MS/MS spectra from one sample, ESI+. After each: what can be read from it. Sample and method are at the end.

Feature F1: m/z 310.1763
ABUNDANT [over 33%]: m/z 130.0503 [C5H8NO3+ loss of C10H16N2O]
LESS ABUNDANT [8 to 33%]: m/z 265.1181 [C13H17N2O4+ loss of C2H7N],147.0768 [C5H11N2O3+ loss of C10H13NO],136.0762 [C8H10NO+ loss of C7H14N2O3],129.0662 [C5H9N2O2+ loss of C10H15NO2],84.0445 [C4H6NO+]
LOW ABUNDANCE [up to 8%]: m/z 248.0926,247.1082 [C13H15N2O3+ loss of C2H9NO],194.0805 [C10H12NO3+ loss of C5H12N2O],175.0346,131.0536,91.0543 [C7H7+]
Annotation: Tentative composition C15H24N3O4+. Likely class: Carboxylic acids and derivatives. Eluted at 119 s.

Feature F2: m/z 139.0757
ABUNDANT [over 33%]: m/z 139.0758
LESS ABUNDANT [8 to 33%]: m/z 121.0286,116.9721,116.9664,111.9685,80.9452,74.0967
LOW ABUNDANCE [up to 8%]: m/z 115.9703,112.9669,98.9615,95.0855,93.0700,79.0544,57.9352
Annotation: Losses from the precursor: CO2 to 95.0855, CH2O2 to 93.0700, C2H4O2 to 79.0544. Fragments with one fitting formula: 95.0855 C7H11+, 93.0700 C7H9+, 79.0544 C6H7+, 74.0967 C4H12N+. Eluted at 120 s.

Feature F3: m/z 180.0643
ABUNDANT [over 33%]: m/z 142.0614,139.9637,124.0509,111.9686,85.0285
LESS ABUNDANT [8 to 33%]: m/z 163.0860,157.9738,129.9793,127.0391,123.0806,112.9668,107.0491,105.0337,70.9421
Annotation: Fragments with one fitting formula: 127.0391 C6H7O3+, 124.0509 C5H6N3O+, 107.0491 C7H7O+, 85.0285 C4H5O2+. Eluted at 121 s.

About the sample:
Sample origin: Homo sapiens
Acquired on: Q Exactive
Study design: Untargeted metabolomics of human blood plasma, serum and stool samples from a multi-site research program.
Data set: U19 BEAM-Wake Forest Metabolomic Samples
Keywords: Serum, Plasma, Fecal
